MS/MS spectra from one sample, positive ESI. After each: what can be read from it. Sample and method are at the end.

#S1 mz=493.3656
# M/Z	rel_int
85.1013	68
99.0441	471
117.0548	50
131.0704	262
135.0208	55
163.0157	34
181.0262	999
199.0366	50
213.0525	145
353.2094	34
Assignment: Small ions: 131.0704 C6H11O3+, 117.0548 C5H9O3+, 99.0441 C5H7O2+, 85.1013 C6H13+. Candidate ion formulas, none certain: C26H54O6P+ (95% of fragment height). The first would be C26H53O6P as [M+H]+. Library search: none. RT 11.5 min.

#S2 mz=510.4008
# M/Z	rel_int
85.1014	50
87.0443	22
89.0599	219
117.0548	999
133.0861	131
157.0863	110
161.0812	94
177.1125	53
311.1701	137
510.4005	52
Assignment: Fragment formulas: 311.1701 C13H27O8+, 161.0812 C7H13O4+, 157.0863 C8H13O3+, 133.0861 C6H13O3+, 117.0548 C5H9O3+, 89.0599 C4H9O2+. Tentatively CCCCCCCCCCCCCOCCOCCOCCOCCOCCOCC(=O)OC or a related isomer (C26H52O8, [M+NH4]+). Class: Carboxylic acids and derivatives. Estimated probability 0.57. RT 11.2 min.
Structure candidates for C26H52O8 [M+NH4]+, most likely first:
- CCCCCCCCCCCCCOCCOCCOCCOCCOCCOCC(=O)OC 0.57
- CCCCCCCCCCCCCOCCOCCOCCOCCOCCOCCC(=O)O 0.07
- other 0.36

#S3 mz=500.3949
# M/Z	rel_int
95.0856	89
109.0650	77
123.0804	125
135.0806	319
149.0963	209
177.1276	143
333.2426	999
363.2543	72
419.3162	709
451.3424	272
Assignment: Ion C28H54NO6+, likely [M+NH4]+ of C28H50O6; structure open. Estimated probability 0.89. RT 11.5 min.

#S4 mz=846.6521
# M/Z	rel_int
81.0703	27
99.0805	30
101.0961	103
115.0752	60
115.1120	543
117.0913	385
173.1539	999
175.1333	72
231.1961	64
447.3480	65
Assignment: Ion C43H92NO14+, likely [M+NH4]+ of C43H88O14; structure open. Class: Organooxygen compounds. Estimated probability 0.84. RT 11.5 min.
Structure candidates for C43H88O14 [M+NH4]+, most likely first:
- CCCCOCC(C)OCC(C)OCC(C)OCC(C)OCC(C)OCC(C)OCC(C)OCC(C)OCC(C)OCC(C)OCC(C)OCC(C)OCC(C)O (in silico) 0.17
- CCCCOC(C)COC(C)COC(C)COC(C)COC(C)COC(C)COC(C)COC(C)COC(C)COC(C)COC(C)COC(C)COC(C)CO 0.09
- other 0.74

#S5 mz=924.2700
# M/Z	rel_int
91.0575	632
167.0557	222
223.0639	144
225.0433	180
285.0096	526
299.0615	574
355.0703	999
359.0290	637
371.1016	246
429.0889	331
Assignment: Likely siloxane background ion. Estimated probability 0.95. RT 11.4 min.

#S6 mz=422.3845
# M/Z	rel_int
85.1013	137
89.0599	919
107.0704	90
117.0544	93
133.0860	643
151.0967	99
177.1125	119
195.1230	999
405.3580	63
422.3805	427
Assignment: Tentatively 2-[2-[2-(2-pentadecoxyethoxy)ethoxy]ethoxy]ethanol, CCCCCCCCCCCCCCCOCCOCCOCCOCCO or a related isomer (C23H48O5, [M+NH4]+). Estimated probability 0.50. RT 11.5 min.
Structure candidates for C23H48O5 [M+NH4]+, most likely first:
- 2-[2-[2-(2-pentadecoxyethoxy)ethoxy]ethoxy]ethanol, CCCCCCCCCCCCCCCOCCOCCOCCOCCO 0.50
- other 0.50

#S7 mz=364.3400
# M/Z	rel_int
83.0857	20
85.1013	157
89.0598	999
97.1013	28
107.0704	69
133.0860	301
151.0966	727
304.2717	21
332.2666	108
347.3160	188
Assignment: Small ions: 151.0966 C6H15O4+, 133.0860 C6H13O3+, 107.0704 C4H11O3+, 89.0598 C4H9O2+, 85.1013 C6H13+. No formula scored well. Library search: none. RT 11.3 min.

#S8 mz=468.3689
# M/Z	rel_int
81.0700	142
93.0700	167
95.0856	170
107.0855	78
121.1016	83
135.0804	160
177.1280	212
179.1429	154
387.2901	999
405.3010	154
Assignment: Ion C27H50NO5+, likely [M+NH4]+ of C27H46O5; structure open. Estimated probability 0.73. RT 11.6 min.

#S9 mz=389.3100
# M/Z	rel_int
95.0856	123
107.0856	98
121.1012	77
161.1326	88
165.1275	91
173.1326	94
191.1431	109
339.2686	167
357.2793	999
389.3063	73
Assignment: Small ions: 173.1326 C13H17+, 165.1275 C11H17O+, 161.1326 C12H17+, 121.1012 C9H13+, 107.0856 C8H11+, 95.0856 C7H11+. No formula scored well. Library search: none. RT 11.4 min.

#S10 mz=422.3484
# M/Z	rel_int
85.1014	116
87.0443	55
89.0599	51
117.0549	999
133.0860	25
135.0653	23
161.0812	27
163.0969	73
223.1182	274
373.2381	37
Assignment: Fragments: 223.1182 C9H19O6+, 117.0549 C5H9O3+. Tentatively methyl 2-[2-[2-(2-tridecoxyethoxy)ethoxy]ethoxy]acetate, CCCCCCCCCCCCCOCCOCCOCCOCC(=O)OC or a related isomer (C22H44O6, [M+NH4]+). Estimated probability 0.62. RT 11.2 min.
Structure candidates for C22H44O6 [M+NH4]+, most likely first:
- methyl 2-[2-[2-(2-tridecoxyethoxy)ethoxy]ethoxy]acetate, CCCCCCCCCCCCCOCCOCCOCCOCC(=O)OC 0.62
- other 0.38

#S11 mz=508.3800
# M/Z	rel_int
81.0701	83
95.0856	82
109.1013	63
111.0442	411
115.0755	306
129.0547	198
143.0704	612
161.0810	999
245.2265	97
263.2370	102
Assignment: Small ions: 161.0810 C7H13O4+, 143.0704 C7H11O3+, 129.0547 C6H9O3+, 115.0755 C6H11O2+, 111.0442 C6H7O2+, 109.1013 C8H13+, 95.0856 C7H11+, 81.0701 C6H9+. No formula scored well. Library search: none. RT 11.5 min.

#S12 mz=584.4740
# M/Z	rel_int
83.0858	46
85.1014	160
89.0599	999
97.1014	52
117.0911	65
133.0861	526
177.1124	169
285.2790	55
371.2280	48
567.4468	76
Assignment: Tentatively CCCCCCCCCCCCCCOCCOCCOCCOCCOCCOCCOCCOCCO or a related isomer (C30H62O9, [M+NH4]+). Estimated probability 0.65. RT 11.3 min.
Structure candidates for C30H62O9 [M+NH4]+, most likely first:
- CCCCCCCCCCCCCCOCCOCCOCCOCCOCCOCCOCCOCCO 0.65
- other 0.35

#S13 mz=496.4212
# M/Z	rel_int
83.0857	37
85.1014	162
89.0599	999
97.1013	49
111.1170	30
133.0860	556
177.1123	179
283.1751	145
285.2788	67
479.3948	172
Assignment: Precursor loses NH3 to 479.3948. Tentatively 3,6,9,12,15,18-Hexaoxadotriacontan-1-ol, CCCCCCCCCCCCCCOCCOCCOCCOCCOCCOCCO or a related isomer (C26H54O7, [M+NH4]+). Class: Organooxygen compounds. Estimated probability 0.59. RT 11.3 min.
Structure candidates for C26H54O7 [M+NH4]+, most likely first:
- 3,6,9,12,15,18-Hexaoxadotriacontan-1-ol, CCCCCCCCCCCCCCOCCOCCOCCOCCOCCOCCO 0.59
- other 0.41

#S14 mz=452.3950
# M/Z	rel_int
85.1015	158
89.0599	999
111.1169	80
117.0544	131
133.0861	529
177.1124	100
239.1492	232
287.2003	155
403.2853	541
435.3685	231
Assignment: Precursor loses NH3 to 435.3685. Ion C24H54NO6+, likely [M+NH4]+ of C24H50O6; structure open. Estimated probability 0.74. RT 11.4 min.
Structure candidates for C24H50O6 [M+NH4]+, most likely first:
- CCCCCCCCCCCCCCOCCOCCOCCOCCOCCO 0.37
- other 0.63

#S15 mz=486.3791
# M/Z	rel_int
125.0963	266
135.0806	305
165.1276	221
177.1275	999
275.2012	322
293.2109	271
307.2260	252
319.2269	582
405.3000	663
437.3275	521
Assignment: Ion C27H52NO6+, likely [M+NH4]+ of C27H48O6; structure open. This scan alone may not settle the call. Estimated probability 0.89. RT 11.4 min.

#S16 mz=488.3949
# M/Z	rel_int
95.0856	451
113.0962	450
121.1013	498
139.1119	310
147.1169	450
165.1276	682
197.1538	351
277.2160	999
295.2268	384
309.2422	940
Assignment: Best ion formula, uncertain: C27H54NO6+. Another ion of the same compound would help confirm this. Estimated probability 0.86. RT 11.4 min.

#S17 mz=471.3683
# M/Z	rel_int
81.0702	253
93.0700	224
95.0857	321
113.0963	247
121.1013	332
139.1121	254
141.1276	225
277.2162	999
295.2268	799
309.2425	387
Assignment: Candidate ion formulas, none certain: C27H51O6+ (90% of fragment height). The first would be C27H50O6 as [M+H]+. Under C27H51O6+: main product ions: 309.2425 C19H33O3+, 295.2268 C18H31O3+, 121.1013 C9H13+. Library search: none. RT 11.3 min.

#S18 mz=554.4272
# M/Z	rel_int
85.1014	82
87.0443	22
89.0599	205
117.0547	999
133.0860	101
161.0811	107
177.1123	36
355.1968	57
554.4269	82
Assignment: Peaks explained: 117.0547 C5H9O3+, 89.0599 C4H9O2+. Tentatively CCCCCCCCCCCCCOCCOCCOCCOCCOCCOCCOCC(=O)OC or a related isomer (C28H56O9, [M+NH4]+). Estimated probability 0.65. RT 11.3 min.
Structure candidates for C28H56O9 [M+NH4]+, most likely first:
- CCCCCCCCCCCCCOCCOCCOCCOCCOCCOCCOCC(=O)OC 0.65
- other 0.35

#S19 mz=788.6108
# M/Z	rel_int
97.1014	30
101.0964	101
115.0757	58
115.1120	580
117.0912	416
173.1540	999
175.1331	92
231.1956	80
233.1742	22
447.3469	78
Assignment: Ion C40H86NO13+, likely [M+NH4]+ of C40H82O13; structure open. Class: Organooxygen compounds. Estimated probability 0.88. RT 11.3 min.
Structure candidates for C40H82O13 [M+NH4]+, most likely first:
- CCCCOCC(C)OCC(C)OCC(C)OCC(C)OCC(C)OCC(C)OCC(C)OCC(C)OCC(C)OCC(C)OCC(C)OCC(C)O 0.49
- CCCCOC(C)COC(C)COC(C)COC(C)COC(C)COC(C)COC(C)COC(C)COC(C)COC(C)COC(C)COC(C)CO 0.15
- other 0.36

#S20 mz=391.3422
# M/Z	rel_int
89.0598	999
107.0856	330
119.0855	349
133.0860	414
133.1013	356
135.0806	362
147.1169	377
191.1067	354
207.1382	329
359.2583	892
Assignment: Best ion formula, uncertain: C22H47O5+. This scan alone may not settle the call. Estimated probability 0.79. RT 11.4 min.
Structure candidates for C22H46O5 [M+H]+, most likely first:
- 2-[2-[2-(2-tetradecoxyethoxy)ethoxy]ethoxy]ethanol, CCCCCCCCCCCCCCOCCOCCOCCOCCO 0.16
- other 0.84

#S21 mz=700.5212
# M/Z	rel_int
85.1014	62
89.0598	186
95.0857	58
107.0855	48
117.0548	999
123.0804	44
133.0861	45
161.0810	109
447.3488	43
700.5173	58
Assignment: Small ions: 161.0810 C7H13O4+, 117.0548 C5H9O3+, 95.0857 C7H11+, 89.0598 C4H9O2+, 85.1014 C6H13+. Candidate ion formulas, none certain: C35H74NO12+ (86% of fragment height). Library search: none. RT 11.5 min.

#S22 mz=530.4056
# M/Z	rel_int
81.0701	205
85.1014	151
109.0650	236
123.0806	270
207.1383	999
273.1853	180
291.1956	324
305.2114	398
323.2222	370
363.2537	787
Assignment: Best ion formula, uncertain: C29H56NO7+. Another ion of the same compound would help confirm this. Estimated probability 0.60. RT 11.3 min.

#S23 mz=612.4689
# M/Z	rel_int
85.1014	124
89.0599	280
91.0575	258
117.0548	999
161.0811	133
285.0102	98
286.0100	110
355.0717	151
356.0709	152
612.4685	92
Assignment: Ion C31H66NO10+, likely [M+NH4]+ of C31H62O10; structure open. This scan alone may not settle the call. Estimated probability 0.92. RT 11.5 min.
Structure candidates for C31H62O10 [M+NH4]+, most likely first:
- CCCCCCCCCCCCCCOCCOCCOCCOCCOCCOCCOCCOCC(=O)OC (in silico) 0.18
- other 0.82

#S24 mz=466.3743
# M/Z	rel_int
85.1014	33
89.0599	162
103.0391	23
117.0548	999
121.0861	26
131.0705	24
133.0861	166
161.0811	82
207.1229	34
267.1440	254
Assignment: Tentatively CCCCCCCCCCCCCOCCOCCOCCOCCOCC(=O)OC or a related isomer (C24H48O7, [M+NH4]+). Estimated probability 0.62. RT 11.3 min.
Structure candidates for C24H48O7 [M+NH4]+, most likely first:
- CCCCCCCCCCCCCOCCOCCOCCOCCOCC(=O)OC 0.62
- other 0.38

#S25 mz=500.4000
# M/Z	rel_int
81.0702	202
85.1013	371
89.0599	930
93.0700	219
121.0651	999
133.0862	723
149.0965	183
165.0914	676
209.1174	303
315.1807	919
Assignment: Small ions: 165.0914 C10H13O2+, 149.0965 C10H13O+, 133.0862 C6H13O3+, 121.0651 C8H9O+, 93.0700 C7H9+, 89.0599 C4H9O2+, 85.1013 C6H13+, 81.0702 C6H9+. No formula scored well. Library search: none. RT 11.2 min.

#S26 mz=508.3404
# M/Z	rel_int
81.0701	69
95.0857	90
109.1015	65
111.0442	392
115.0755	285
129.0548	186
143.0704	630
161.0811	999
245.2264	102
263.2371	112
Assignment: Best ion formula, uncertain: C27H51KNO5+. Another ion of the same compound would help confirm this. Estimated probability 0.70. RT 11.5 min.

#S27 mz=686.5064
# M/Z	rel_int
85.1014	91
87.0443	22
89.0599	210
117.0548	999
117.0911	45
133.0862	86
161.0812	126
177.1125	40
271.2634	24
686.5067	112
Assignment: Tentatively CCCCCCCCCCCCCOCCOCCOCCOCCOCCOCCOCCOCCOCCOCC(=O)OC or a related isomer (C34H68O12, [M+NH4]+). Class: Carboxylic acids and derivatives. Estimated probability 0.58. RT 11.2 min.
Structure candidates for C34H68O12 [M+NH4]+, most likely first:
- CCCCCCCCCCCCCOCCOCCOCCOCCOCCOCCOCCOCCOCCOCC(=O)OC 0.58
- other 0.42

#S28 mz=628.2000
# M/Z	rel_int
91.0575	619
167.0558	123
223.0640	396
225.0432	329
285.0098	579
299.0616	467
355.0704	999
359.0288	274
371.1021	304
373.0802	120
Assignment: Likely siloxane background ion. Estimated probability 0.95. RT 11.5 min.

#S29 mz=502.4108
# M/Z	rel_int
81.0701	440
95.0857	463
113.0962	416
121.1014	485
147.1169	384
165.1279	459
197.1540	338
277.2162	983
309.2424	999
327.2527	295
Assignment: Ion C28H56NO6+, likely [M+NH4]+ of C28H52O6; structure open. This scan alone may not settle the call. Estimated probability 0.88. RT 11.5 min.

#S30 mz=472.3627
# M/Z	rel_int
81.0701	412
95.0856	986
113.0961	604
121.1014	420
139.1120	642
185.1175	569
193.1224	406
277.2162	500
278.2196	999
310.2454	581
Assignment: Ion C26H50NO6+, likely [M+NH4]+ of C26H46O6; structure open. This scan alone may not settle the call. Estimated probability 0.87. RT 11.4 min.

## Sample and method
Source given for the study: environmental samples
Mass spectrometer: Q Exactive
Setting: coral reef, Moorea
Extract: solid-phase extraction (PPL)
Material: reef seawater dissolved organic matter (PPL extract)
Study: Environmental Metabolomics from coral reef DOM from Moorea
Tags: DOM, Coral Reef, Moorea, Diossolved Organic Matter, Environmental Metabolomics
